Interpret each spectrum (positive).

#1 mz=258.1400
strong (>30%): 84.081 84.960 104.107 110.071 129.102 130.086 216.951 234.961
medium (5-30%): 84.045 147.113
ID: Low-mass fragments fit 110.071 C5H8N3+. Often a marker: 110.071 (histidine immonium); isomers are possible. Formula: undetermined. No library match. Retention time: 12 s.

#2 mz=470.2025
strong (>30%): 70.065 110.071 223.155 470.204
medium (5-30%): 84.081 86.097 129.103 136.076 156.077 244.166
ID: Low-mass fragments fit 136.076 C8H10NO+, 110.071 C5H8N3+, 86.097 C5H12N+, 84.081 C5H10N+, 70.065 C4H8N+. Often a marker: 136.076 (tyrosine immonium), 110.071 (histidine immonium), 86.097 (leucine or isoleucine immonium); isomers are possible. Formula: undetermined. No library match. Retention time: 24 s.

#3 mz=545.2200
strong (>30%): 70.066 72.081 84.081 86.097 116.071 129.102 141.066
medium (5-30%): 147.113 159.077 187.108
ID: Low-mass fragments fit 159.077 C6H11N2O3+, 147.113 C6H15N2O2+, 141.066 C6H9N2O2+, 116.071 C5H10NO2+, 86.097 C5H12N+, 84.081 C5H10N+, 72.081 C4H10N+, 70.066 C4H8N+. Often a marker: 86.097 (leucine or isoleucine immonium), 84.081 (lysine or pipecolate immonium), 70.066 (proline immonium); isomers are possible. Tentative formulas, best first: C20H37N2O15+ (score 0.18, explains 96%). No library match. Retention time: 25 s.

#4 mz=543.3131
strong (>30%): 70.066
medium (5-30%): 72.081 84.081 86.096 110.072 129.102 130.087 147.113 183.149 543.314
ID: Ion C24H43N6O8+, likely [M+H]+ of C24H42N6O8; structure open. Retention time: 31 s.
Peaks: 543.314 precursor; 183.149 C10H19N2O+; 147.113 C6H15N2O2+; 130.087 C6H12NO2+; 110.072 C5H8N3+; 86.096 C5H12N+; 84.081 C5H10N+; 72.081 C4H10N+; 70.066 C4H8N+

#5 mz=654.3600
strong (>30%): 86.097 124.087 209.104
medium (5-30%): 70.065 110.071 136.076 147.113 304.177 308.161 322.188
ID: Ion C28H48N9O9+, likely [M+H]+ of C28H47N9O9; structure open. Retention time: 37 s.
Peaks: 209.104 C9H13N4O2+; 147.113 C6H15N2O2+; 136.076 C8H10NO+; 124.087 C6H10N3+; 110.071 C5H8N3+; 86.097 C5H12N+; 70.065 C4H8N+

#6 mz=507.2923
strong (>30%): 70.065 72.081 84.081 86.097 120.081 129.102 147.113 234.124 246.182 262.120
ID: Tentative composition C24H39N6O6+. Retention time: 38 s.
Peaks: 262.120 C13H16N3O3+; 246.182 C11H24N3O3+; 234.124 C12H16N3O2+; 147.113 C6H15N2O2+; 120.081 C8H10N+; 86.097 C5H12N+; 84.081 C5H10N+; 72.081 C4H10N+; 70.065 C4H8N+

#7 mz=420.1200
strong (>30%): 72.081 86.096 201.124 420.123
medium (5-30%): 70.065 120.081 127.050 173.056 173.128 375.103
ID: Low-mass fragments fit 173.056 C6H9N2O4+, 127.050 C5H7N2O2+, 120.081 C8H10N+, 86.096 C5H12N+, 72.081 C4H10N+, 70.065 C4H8N+. Often a marker: 120.081 (phenylalanine immonium), 86.096 (leucine or isoleucine immonium), 70.065 (proline immonium); isomers are possible. Tentative formulas, best first: C17H23N3NaO6S+ (score 0.13, explains 94%). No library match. Retention time: 49 s.

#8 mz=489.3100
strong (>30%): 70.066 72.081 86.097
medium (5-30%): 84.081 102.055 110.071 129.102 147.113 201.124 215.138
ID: Low-mass fragments fit 147.113 C6H15N2O2+, 110.071 C5H8N3+, 102.055 C4H8NO2+, 86.097 C5H12N+, 84.081 C5H10N+, 72.081 C4H10N+, 70.066 C4H8N+. Often a marker: 86.097 (leucine or isoleucine immonium), 84.081 (lysine or pipecolate immonium), 70.066 (proline immonium); isomers are possible. Tentative formulas, best first: C23H45N4O5S+ (score 0.12, explains 97%). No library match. Retention time: 120 s.

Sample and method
Organism or sample type: Mus musculus
Instrument: Q Exactive
Preparation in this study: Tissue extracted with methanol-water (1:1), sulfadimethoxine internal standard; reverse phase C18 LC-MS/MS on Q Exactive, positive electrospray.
Material: caecum
Extract: methanol-water (1:1)
Method: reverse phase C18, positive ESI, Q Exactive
Data set: ABX 3D Mouse Plates 1-16
